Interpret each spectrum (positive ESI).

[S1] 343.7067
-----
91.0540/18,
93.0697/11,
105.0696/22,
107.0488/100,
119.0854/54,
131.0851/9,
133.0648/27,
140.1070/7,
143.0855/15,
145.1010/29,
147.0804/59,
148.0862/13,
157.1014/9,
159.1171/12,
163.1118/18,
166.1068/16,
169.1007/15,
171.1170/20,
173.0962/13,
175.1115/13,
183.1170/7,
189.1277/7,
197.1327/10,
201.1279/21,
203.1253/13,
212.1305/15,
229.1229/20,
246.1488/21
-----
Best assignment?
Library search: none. Formula: undetermined. By mass alone: 143.0855 C11H11+, 140.1070 C8H14NO+, 131.0851 C10H11+, 119.0854 C9H11+, 107.0488 C7H7O+, 105.0696 C8H9+, 93.0697 C7H9+, 91.0540 C7H7+. Often a marker: 91.0540 (benzyl or tropylium); isomers are possible. Retention time: 10.4 min.

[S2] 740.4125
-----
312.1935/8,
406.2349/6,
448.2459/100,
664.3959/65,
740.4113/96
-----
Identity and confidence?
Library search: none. Formula candidates: C40H58N3O10+ 0.11. Retention time: 10.4 min.

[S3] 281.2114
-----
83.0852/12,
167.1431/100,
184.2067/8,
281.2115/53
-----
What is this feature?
Tentative composition C17H29O3+. Retention time: 10.4 min.
Peaks: 281.2115 C17H29O3+ precursor | 167.1431 C11H19O+ loss of C6H10O2 | 83.0852 C6H11+ loss of C11H18O3

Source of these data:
Sample origin: Burkholderia thailandensis
MS platform: impact II
Preparation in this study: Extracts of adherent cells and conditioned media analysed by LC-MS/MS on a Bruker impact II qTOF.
Strain: E264
Material: bacterial culture extract
Title: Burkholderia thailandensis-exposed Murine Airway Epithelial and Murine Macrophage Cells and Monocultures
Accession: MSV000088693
